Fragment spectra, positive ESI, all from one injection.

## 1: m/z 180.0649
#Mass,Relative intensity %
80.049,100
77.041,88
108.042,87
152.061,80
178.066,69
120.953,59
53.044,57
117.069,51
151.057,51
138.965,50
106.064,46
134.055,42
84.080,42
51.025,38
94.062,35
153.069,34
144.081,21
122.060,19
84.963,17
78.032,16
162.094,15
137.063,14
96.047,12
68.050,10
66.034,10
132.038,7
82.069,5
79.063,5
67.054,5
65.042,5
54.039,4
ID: Likely formula C9H9NO3 ([M+H]+, ion C9H10NO3+). Some main peaks are unassigned, so the spectrum may be mixed. It comes off at 2435 s.

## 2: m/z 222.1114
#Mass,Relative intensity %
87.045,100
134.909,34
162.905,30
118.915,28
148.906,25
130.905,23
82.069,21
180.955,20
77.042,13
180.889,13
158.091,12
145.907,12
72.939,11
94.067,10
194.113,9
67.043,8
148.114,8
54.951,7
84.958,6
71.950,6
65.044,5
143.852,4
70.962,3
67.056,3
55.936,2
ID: Tentative composition C12H16NO3+. Some main peaks are unassigned, so the spectrum may be mixed. It comes off at 2433 s.

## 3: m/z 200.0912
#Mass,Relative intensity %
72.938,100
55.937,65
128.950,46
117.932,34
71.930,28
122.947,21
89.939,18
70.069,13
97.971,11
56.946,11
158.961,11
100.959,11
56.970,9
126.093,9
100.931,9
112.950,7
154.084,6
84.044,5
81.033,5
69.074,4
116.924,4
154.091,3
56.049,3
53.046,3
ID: Tentative composition C9H14NO4+. This spectrum alone may not be enough to confirm it. Some main peaks are unassigned, so the spectrum may be mixed. It comes off at 2423 s.

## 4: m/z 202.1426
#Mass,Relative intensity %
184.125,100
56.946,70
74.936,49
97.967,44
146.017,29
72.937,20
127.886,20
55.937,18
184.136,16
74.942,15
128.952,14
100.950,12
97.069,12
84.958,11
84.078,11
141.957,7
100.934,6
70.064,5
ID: Tentative composition C10H20NO3+. This spectrum alone may not be enough to confirm it. Some main peaks are unassigned, so the spectrum may be mixed. It comes off at 2433 s.

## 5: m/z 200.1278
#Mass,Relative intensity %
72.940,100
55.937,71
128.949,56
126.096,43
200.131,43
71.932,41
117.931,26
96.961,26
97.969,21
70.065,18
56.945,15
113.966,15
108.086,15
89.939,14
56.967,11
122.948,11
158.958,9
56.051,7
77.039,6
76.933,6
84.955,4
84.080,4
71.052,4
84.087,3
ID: Tentative composition C10H18NO3+. Another ion of the same compound would help confirm this. Some main peaks are unassigned, so the spectrum may be mixed. It comes off at 2430 s.

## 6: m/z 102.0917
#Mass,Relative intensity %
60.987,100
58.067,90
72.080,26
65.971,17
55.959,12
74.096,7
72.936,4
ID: Tentative composition C5H12NO+. This spectrum alone may not be enough to confirm it. It comes off at 2423 s.

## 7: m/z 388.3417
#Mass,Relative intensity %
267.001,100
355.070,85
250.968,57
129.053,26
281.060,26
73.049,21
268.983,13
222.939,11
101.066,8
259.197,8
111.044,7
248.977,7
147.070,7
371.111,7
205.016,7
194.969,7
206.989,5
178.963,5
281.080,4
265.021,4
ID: Reads as siloxane background ion. Confidence 0.95. It comes off at 2430 s.

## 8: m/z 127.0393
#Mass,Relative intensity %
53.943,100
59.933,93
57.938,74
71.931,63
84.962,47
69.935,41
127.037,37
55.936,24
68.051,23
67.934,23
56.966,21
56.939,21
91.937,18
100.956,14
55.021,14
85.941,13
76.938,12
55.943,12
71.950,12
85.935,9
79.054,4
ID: Reads as inorganic or metal-containing ion. Confidence 0.80. It comes off at 2422 s.

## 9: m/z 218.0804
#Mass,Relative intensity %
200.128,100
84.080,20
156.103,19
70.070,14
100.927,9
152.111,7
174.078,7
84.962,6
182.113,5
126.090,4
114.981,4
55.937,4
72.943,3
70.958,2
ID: Unknown. It comes off at 2430 s.

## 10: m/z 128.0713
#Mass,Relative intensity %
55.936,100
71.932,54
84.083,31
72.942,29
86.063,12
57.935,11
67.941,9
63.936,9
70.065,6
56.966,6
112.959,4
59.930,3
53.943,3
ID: Mass differences fit CO2 to 84.083. Low-mass fragments fit 70.065 C4H8N+. It comes off at 2429 s.

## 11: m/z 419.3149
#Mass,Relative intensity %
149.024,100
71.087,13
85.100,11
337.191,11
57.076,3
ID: Likely formula C26H42O4 ([M+H]+, ion C26H43O4+). Likely class: Benzene and substituted derivatives. Confidence 0.73. It comes off at 2427 s.
Possible structures for C26H42O4 [M+H]+ (probability): Diisononyl phthalate, CC(C)CCCCCCOC(=O)c1ccccc1C(=O)OCCCCCCC(C)C 26%; Maxacalcitol, C=C1C(=CC=C2CCCC3(C)C2CCC3C(C)OCCC(C)(C)O)CC(O)CC1O 5%; other 69%
Fragment ions: 149.024 = C8H5O3+; 71.087 = C5H11+

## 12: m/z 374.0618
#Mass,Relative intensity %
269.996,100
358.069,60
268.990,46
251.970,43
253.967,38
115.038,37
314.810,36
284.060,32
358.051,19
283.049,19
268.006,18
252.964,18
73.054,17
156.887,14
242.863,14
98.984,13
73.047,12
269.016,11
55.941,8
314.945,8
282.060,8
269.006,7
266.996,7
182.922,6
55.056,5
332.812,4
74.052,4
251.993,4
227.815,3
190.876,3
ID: Candidate ion formulas, none certain: C17H16N3O3S2+ (59% of fragment height). It comes off at 2440 s.

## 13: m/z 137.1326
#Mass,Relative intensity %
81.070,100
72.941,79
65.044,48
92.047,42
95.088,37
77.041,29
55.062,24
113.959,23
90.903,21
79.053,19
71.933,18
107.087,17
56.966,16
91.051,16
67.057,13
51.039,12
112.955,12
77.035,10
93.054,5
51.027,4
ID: Ion formula C10H17+; adduct and structure open. Some main peaks are unassigned, so the spectrum may be mixed. It comes off at 2424 s.

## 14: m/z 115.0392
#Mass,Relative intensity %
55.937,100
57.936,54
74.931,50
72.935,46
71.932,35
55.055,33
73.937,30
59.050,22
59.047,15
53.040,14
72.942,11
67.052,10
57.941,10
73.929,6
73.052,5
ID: Likely formula C5H6O3 ([M+H]+, ion C5H7O3+). Some main peaks are unassigned, so the spectrum may be mixed. It comes off at 2422 s.

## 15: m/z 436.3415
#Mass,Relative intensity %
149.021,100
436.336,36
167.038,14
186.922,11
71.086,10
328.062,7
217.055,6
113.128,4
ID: Ion formula C26H46NO4+; adduct and structure open. This scan alone may not settle the call. Some main peaks are unassigned, so the spectrum may be mixed. It comes off at 2440 s.

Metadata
Source given for the study: vinegar
MS platform: Agilent 5977B,  TripleTOF5600
Sample metadata: material: commercial vinegar
Title: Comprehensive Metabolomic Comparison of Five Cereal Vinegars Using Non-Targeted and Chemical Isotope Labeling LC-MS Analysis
